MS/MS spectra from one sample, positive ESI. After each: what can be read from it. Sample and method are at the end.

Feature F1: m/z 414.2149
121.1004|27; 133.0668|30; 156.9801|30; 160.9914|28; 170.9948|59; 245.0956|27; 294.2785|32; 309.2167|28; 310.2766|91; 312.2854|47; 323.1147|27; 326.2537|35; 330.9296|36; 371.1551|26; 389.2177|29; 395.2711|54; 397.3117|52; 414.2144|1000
Ion formula C21H33KN3O3+; adduct and structure open. This ion alone may not settle the call. Elutes at 7.7 min. Energy setting: 15.

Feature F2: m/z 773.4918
86.1002|263; 139.0757|359 = C8H11O2+; 178.0040|278; 218.1568|282 = C14H20NO+; 268.2967|282; 349.1401|244; 383.2027|306; 398.2371|773; 398.2444|1000; 399.2450|550; 481.1837|244; 491.9432|349; 598.4613|411; 605.2703|254; 642.8524|234; 696.7866|622; 712.1959|225; 719.4357|349
[2M+Na]+ of C21H33N3O3; best candidate, uncertain: CC(C)(C)C(=O)Nc1cc(NC(=O)C(C)(C)C)cc(NC(=O)C(C)(C)C)c1. This ion alone may not settle the call. Estimated probability 0.54. Elutes at 7.7 min. Energy setting: 15.

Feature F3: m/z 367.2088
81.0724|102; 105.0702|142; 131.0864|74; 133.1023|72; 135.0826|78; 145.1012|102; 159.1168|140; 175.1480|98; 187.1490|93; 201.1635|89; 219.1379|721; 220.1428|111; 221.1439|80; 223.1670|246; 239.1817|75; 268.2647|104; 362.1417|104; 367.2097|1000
By mass alone: 133.1023 C10H13+, 131.0864 C10H11+. Elutes at 7.8 min. Energy setting: 15.

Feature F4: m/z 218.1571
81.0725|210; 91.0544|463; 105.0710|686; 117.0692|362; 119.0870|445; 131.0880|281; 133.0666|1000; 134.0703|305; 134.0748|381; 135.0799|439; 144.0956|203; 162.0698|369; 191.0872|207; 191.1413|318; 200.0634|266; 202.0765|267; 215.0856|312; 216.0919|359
By mass alone: 119.0870 C9H11+, 105.0710 C8H9+. Elutes at 7.8 min. Energy setting: 15.

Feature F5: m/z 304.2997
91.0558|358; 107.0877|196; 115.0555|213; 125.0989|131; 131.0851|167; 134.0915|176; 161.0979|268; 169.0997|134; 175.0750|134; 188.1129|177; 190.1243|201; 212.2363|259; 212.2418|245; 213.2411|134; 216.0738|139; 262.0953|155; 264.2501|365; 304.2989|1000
Tentative composition C21H38N+. This spectrum alone may not be enough to confirm it. Much of the strong signal is not assigned to this ion. Elutes at 7.8 min. Energy setting: 15.

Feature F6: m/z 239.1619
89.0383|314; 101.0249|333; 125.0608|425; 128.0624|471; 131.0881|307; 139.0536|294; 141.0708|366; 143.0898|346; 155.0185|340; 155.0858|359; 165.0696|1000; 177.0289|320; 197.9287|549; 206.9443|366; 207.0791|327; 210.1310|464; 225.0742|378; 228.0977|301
Unassigned. Elutes at 7.8 min. Energy setting: 15.

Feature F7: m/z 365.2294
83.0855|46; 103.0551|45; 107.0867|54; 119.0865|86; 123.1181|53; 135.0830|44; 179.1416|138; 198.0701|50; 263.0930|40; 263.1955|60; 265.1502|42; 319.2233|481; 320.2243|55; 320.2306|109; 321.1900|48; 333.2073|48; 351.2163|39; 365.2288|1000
Mass differences fit CH2O2 to 319.2233. By mass alone: 123.1181 C9H15+, 119.0865 C9H11+, 107.0867 C8H11+, 103.0551 C8H7+, 83.0855 C6H11+. Ranked ion formulas (unconfirmed): C16H33N2O7+ (72% of fragment height). Elutes at 7.9 min. Energy setting: 15.

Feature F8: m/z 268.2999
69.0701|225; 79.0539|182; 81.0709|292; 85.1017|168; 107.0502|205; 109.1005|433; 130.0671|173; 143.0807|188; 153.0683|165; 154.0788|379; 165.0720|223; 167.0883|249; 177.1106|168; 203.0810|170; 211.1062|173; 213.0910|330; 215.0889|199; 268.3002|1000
Tentative composition C18H38N+. This ion alone may not settle the call. Elutes at 7.9 min. Energy setting: 15.

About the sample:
Acquired on: Waters SYNAPT G2-S
